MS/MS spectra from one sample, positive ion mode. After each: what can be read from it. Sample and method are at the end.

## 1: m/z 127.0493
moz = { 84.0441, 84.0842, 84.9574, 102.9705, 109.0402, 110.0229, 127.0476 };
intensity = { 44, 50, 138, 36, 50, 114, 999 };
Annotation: C5H7N2O2+; most likely C5H6N2O2 as [M+H]+. No structure assigned. Elutes at 0.6 min.

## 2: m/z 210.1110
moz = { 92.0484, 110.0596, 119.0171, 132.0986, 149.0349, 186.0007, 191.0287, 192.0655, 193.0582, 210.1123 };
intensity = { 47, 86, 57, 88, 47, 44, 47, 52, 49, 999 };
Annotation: Best ion formula, uncertain: C11H16NO3+. A better scan would help confirm this. Elutes at 0.6 min.

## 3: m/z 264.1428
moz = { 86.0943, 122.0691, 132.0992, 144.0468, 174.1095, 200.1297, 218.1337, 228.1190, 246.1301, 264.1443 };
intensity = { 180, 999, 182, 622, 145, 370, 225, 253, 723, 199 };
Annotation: Best ion formula, uncertain: C11H22NO6+. A better scan would help confirm this. Elutes at 0.6 min.

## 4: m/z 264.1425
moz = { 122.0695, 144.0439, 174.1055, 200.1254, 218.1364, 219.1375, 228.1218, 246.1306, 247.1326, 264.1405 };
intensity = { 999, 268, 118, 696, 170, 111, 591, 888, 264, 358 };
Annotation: C11H22NO6+; most likely C11H21NO6 as [M+H]+. No structure assigned. Class: Carboxylic acids and derivatives. Estimated probability 0.88. Elutes at 0.6 min.
Candidates for C11H21NO6 [M+H]+, with the chance of each: CC(C)CC(NCC(=O)C(O)C(O)CO)C(=O)O (0.13); not listed (0.87)
Peak formulas, by exact mass: 264.1405 C11H22NO6+ (precursor); 246.1306 C11H20NO5+ loss of H2O; 228.1218 C11H18NO4+ loss of 2 H2O; 218.1364 C10H20NO4+ loss of CH2O2; 200.1254 C10H18NO3+ loss of CH2O2 + H2O; 144.0439 C9H6NO+ loss of C2H16O5

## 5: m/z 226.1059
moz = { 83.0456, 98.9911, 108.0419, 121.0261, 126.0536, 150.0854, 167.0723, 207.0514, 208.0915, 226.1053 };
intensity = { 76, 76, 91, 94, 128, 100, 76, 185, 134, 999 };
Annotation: Best ion formula, uncertain: C11H16NO4+. A better scan would help confirm this. Elutes at 0.8 min.

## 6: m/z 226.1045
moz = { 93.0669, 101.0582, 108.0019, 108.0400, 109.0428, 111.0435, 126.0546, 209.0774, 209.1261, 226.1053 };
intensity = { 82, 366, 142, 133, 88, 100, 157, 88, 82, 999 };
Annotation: Best ion formula, uncertain: C11H16NO4+. A better scan would help confirm this. Estimated probability 0.72. Elutes at 0.8 min.
Peak formulas, by exact mass: 226.1053 C11H16NO4+ (precursor); 209.0774 C11H13O4+ loss of NH3; 126.0546 C6H8NO2+ loss of C5H8O2; 111.0435 C6H7O2+ loss of C5H9NO2; 101.0582 C5H9O2+ loss of C6H7NO2

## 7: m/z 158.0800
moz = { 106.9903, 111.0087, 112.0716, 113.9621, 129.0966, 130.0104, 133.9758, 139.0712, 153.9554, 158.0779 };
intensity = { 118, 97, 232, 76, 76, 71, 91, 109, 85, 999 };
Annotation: Ion formula C7H12NO3+; adduct and structure open. A better scan would help confirm this. Elutes at 1.3 min.

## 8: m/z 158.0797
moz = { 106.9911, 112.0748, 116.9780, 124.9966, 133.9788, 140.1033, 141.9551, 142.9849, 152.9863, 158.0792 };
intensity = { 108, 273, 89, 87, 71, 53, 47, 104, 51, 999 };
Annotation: Best ion formula, uncertain: C7H12NO3+. Elutes at 1.3 min.

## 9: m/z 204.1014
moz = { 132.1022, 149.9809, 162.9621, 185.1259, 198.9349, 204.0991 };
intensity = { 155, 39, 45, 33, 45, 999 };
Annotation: Best ion formula, uncertain: C12H14NO2+. Elutes at 1.3 min.

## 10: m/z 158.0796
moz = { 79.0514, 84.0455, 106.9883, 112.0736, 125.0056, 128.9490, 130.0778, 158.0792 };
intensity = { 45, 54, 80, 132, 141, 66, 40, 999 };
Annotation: C7H12NO3+; most likely C7H11NO3 as [M+H]+. No structure assigned. Elutes at 1.4 min.

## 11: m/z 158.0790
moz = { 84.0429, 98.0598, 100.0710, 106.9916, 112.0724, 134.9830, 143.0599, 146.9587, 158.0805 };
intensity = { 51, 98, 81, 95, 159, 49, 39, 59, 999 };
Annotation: Ion formula C7H12NO3+; adduct and structure open. A better scan would help confirm this. Elutes at 1.4 min.

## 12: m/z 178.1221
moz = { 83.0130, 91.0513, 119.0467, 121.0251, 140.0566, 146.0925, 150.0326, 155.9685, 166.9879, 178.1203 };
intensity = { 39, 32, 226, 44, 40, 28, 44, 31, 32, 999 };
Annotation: Best ion formula, uncertain: C11H16NO+. Elutes at 1.8 min.

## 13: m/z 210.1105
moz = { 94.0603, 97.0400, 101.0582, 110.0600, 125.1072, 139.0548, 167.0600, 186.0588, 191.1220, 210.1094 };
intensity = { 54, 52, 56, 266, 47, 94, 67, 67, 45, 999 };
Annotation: Best ion formula, uncertain: C11H16NO3+. A better scan would help confirm this. Elutes at 1.9 min.

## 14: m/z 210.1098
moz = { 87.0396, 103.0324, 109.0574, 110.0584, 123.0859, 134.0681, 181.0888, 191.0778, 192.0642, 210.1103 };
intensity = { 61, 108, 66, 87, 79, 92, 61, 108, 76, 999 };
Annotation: Best ion formula, uncertain: C11H16NO3+. A better scan would help confirm this. Elutes at 1.9 min.

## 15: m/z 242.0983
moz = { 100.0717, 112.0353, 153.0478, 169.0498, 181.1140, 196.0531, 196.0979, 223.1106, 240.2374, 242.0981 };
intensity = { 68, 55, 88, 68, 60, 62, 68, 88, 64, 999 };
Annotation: Ion formula C9H17NNaO5+; adduct and structure open. Another ion of the same compound would help confirm this. Elutes at 1.9 min.

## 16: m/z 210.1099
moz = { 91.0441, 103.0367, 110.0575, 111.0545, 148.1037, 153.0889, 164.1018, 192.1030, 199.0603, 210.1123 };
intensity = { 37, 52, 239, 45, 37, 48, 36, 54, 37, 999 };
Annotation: Best ion formula, uncertain: C11H16NO3+. A better scan would help confirm this. Elutes at 1.9 min.

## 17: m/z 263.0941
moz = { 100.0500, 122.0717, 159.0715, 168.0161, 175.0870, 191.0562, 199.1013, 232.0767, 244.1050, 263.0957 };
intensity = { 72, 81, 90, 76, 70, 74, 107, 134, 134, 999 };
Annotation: Best ion formula, uncertain: C12H15N4OS+. A better scan would help confirm this. Elutes at 2.0 min.

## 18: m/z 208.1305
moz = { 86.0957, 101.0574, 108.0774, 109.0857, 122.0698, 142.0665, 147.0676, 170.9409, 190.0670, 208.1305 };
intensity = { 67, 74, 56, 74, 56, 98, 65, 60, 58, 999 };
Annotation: Best ion formula, uncertain: C12H18NO2+. A better scan would help confirm this. Elutes at 2.0 min.

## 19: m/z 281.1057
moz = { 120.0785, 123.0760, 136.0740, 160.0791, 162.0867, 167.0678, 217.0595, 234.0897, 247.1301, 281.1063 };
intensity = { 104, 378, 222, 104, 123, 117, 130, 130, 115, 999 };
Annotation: Best ion formula, uncertain: C12H17N4O2S+. A better scan would help confirm this. Elutes at 2.0 min.

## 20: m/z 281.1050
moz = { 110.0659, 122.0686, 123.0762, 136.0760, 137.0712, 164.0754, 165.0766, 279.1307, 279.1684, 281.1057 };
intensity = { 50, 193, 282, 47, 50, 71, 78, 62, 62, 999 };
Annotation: Best ion formula, uncertain: C12H17N4O2S+. Elutes at 2.1 min.

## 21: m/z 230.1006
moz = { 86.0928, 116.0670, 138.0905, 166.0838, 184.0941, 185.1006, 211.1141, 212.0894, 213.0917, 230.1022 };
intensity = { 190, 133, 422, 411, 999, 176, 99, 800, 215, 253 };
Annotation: C10H16NO5+; most likely C10H15NO5 as [M+H]+. No structure assigned. Class: Carboxylic acids and derivatives. A better scan would help confirm this. Estimated probability 0.77. Elutes at 2.1 min.
Candidates for C10H15NO5 [M+H]+, with the chance of each: 2-(2-oxopiperidin-1-yl)pentanedioic acid, O=C(O)CCC(C(=O)O)N1CCCCC1=O (0.36); CC(C)C(C(=O)O)N1C(=O)CCC1C(=O)O (in silico) (0.07); not listed (0.57)
Peak formulas, by exact mass: 230.1022 C10H16NO5+ (precursor); 212.0894 C10H14NO4+ loss of H2O; 184.0941 C9H14NO3+ loss of CH2O2; 166.0838 C9H12NO2+ loss of CH2O2 + H2O; 138.0905 C8H12NO+ loss of C2H4O4

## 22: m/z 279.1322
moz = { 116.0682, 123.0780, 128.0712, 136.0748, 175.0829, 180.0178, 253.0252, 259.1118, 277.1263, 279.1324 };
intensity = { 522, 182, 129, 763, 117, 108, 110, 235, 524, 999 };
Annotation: [M+H]+ of C14H18N2O4; a weak lead is tyrosyl-proline, NC(Cc1ccc(O)cc1)C(=O)N1CCCC1C(=O)O or something close to it. Class: Carboxylic acids and derivatives. A better scan would help confirm this. Estimated probability 0.69. Elutes at 2.1 min.
Candidates for C14H18N2O4 [M+H]+, with the chance of each: tyrosyl-proline, NC(Cc1ccc(O)cc1)C(=O)N1CCCC1C(=O)O (0.35); not listed (0.65)
Peak formulas, by exact mass: 279.1324 C14H19N2O4+ (precursor); 136.0748 C8H10NO+ loss of C6H9NO3; 123.0780 C8H11O+ loss of C6H8N2O3; 116.0682 C5H10NO2+ loss of C9H9NO2

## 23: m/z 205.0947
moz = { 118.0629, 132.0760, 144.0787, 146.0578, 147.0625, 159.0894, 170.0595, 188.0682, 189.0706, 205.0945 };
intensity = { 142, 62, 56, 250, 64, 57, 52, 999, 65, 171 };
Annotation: [M+H]+ of C11H12N2O2, probably Tryptophan, NC(Cc1c[nH]c2ccccc12)C(=O)O. Class: Indoles and derivatives. Estimated probability 0.82. Elutes at 2.1 min.
Candidates for C11H12N2O2 [M+H]+, with the chance of each: Tryptophan, NC(Cc1c[nH]c2ccccc12)C(=O)O (0.82); not listed (0.18)
Peak formulas, by exact mass: 205.0945 C11H13N2O2+ (precursor); 188.0682 C11H10NO2+ loss of NH3; 170.0595 C11H8NO+ loss of H2O + NH3; 159.0894 C10H11N2+ tryptophan immonium; 146.0578 C9H8NO+ loss of C2H5NO; 144.0787 C10H10N+ loss of CH3NO2; 118.0629 C8H8N+ loss of C3H5NO2

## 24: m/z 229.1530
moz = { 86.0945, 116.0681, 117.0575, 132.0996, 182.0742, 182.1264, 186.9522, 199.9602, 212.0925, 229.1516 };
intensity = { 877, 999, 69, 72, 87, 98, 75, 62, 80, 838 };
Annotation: C11H21N2O3+; most likely C11H20N2O3 as [M+H]+. No structure assigned. Class: Carboxylic acids and derivatives. Estimated probability 0.88. Elutes at 2.1 min.
Candidates for C11H20N2O3 [M+H]+, with the chance of each: H-Ile-Pro-OH, CCC(C)C(N)C(=O)N1CCCC1C(=O)O (0.12); Leucylproline, CC(C)CC(N)C(=O)N1CCCC1C(=O)O (0.10); not listed (0.78)
Peak formulas, by exact mass: 229.1516 C11H21N2O3+ (precursor); 132.0996 C6H14NO2+ loss of C5H7NO; 116.0681 C5H10NO2+ loss of C6H11NO; 86.0945 C5H12N+ loss of C6H9NO3

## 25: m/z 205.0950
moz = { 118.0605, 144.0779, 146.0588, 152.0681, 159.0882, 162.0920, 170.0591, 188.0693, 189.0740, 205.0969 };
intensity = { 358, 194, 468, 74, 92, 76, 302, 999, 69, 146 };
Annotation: [M+H]+ of C11H12N2O2, probably Tryptophan, NC(Cc1c[nH]c2ccccc12)C(=O)O. Class: Indoles and derivatives. Estimated probability 0.90. Elutes at 2.2 min.
Candidates for C11H12N2O2 [M+H]+, with the chance of each: Tryptophan, NC(Cc1c[nH]c2ccccc12)C(=O)O (0.90); not listed (0.10)
Peak formulas, by exact mass: 205.0969 C11H13N2O2+ (precursor); 188.0693 C11H10NO2+ loss of NH3; 170.0591 C11H8NO+ loss of H2O + NH3; 152.0681 C8H10NO2+ loss of C3H3N; 146.0588 C9H8NO+ loss of C2H5NO; 144.0779 C10H10N+ loss of CH3NO2

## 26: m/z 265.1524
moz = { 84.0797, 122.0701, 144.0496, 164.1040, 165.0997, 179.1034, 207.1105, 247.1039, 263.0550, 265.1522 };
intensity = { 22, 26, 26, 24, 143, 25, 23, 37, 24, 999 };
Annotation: Ion formula C14H21N2O3+; adduct and structure open. A better scan would help confirm this. Elutes at 2.2 min.

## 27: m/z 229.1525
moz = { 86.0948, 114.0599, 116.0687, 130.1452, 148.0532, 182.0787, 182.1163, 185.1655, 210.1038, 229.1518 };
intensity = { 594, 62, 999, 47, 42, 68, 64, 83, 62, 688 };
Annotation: C11H21N2O3+; most likely C11H20N2O3 as [M+H]+. No structure assigned. Class: Carboxylic acids and derivatives. Estimated probability 0.84. Elutes at 2.2 min.
Candidates for C11H20N2O3 [M+H]+, with the chance of each: H-Ile-Pro-OH, CCC(C)C(N)C(=O)N1CCCC1C(=O)O (0.14); Leucylproline, CC(C)CC(N)C(=O)N1CCCC1C(=O)O (0.09); not listed (0.77)
Peak formulas, by exact mass: 229.1518 C11H21N2O3+ (precursor); 182.1163 C10H16NO2+ loss of CH5NO; 116.0687 C5H10NO2+ loss of C6H11NO; 86.0948 C5H12N+ loss of C6H9NO3

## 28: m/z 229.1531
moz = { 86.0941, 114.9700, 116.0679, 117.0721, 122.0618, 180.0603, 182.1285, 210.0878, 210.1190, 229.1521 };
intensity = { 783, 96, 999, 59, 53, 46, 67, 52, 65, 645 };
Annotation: C11H21N2O3+; most likely C11H20N2O3 as [M+H]+. No structure assigned. Class: Carboxylic acids and derivatives. Estimated probability 0.88. Elutes at 2.2 min.
Candidates for C11H20N2O3 [M+H]+, with the chance of each: H-Ile-Pro-OH, CCC(C)C(N)C(=O)N1CCCC1C(=O)O (0.15); Leucylproline, CC(C)CC(N)C(=O)N1CCCC1C(=O)O (0.08); not listed (0.77)
Peak formulas, by exact mass: 229.1521 C11H21N2O3+ (precursor); 116.0679 C5H10NO2+ loss of C6H11NO; 86.0941 C5H12N+ loss of C6H9NO3

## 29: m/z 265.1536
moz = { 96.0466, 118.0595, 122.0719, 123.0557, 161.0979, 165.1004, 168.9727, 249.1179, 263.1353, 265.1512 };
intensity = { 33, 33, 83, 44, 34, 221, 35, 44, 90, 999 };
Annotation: Ion formula C14H21N2O3+; adduct and structure open. A better scan would help confirm this. Elutes at 2.2 min.

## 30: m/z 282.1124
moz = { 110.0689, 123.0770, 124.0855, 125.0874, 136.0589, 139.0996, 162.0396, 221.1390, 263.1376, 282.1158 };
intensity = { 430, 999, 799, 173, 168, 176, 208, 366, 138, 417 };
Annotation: Unknown. Elutes at 2.2 min.

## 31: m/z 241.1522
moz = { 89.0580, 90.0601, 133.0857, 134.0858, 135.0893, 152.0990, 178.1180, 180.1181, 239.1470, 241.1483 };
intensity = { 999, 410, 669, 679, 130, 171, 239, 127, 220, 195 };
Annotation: Fragments with one fitting formula: 89.0580 C4H9O2+. Often a marker: 89.0580 (polyethylene glycol unit); isomers are possible. Elutes at 2.2 min.

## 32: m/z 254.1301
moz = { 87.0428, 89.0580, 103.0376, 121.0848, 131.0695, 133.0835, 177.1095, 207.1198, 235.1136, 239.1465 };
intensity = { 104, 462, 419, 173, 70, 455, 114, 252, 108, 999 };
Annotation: No annotation. Elutes at 2.2 min.

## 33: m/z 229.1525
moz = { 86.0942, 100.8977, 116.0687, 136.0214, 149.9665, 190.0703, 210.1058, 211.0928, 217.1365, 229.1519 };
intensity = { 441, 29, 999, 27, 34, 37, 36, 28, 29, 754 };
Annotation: C11H21N2O3+; most likely C11H20N2O3 as [M+H]+. No structure assigned. Class: Carboxylic acids and derivatives. A better scan would help confirm this. Estimated probability 0.93. Elutes at 2.2 min.
Candidates for C11H20N2O3 [M+H]+, with the chance of each: H-Ile-Pro-OH, CCC(C)C(N)C(=O)N1CCCC1C(=O)O (0.09); Leucylproline, CC(C)CC(N)C(=O)N1CCCC1C(=O)O (0.07); not listed (0.84)
Peak formulas, by exact mass: 229.1519 C11H21N2O3+ (precursor); 116.0687 C5H10NO2+ loss of C6H11NO; 86.0942 C5H12N+ loss of C6H9NO3

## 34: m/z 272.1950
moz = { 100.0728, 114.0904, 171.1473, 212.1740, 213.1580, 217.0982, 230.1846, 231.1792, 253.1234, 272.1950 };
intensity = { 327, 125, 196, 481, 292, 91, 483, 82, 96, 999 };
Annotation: Best ion formula, uncertain: C13H26N3O3+. Estimated probability 0.61. Elutes at 2.2 min.
Candidates for C13H25N3O3 [M+H]+, with the chance of each: N-[4-[3-acetamidopropyl(acetyl)amino]butyl]acetamide, CC(=O)NCCCCN(CCCNC(C)=O)C(C)=O (0.15); CC(=O)NCCCNCCCCN(C(C)=O)C(C)=O (in silico) (0.04); not listed (0.81)
Peak formulas, by exact mass: 272.1950 C13H26N3O3+ (precursor); 230.1846 C11H24N3O2+ loss of C2H2O; 213.1580 C11H21N2O2+ loss of C2H5NO; 212.1740 C11H22N3O+ loss of C2H4O2; 171.1473 C9H19N2O+ loss of C4H7NO2; 114.0904 C6H12NO+ loss of C7H14N2O2

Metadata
Organism or sample type: Homo sapiens
MS platform: maXis impact HD
Preparation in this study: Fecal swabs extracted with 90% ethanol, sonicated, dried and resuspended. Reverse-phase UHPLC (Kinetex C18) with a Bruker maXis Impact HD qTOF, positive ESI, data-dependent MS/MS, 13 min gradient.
Extract: 90% ethanol-water
Method: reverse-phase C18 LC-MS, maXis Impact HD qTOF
Material: stool (fecal swab)
Data set: American Gut Phase 1 - Metabolomics
Repository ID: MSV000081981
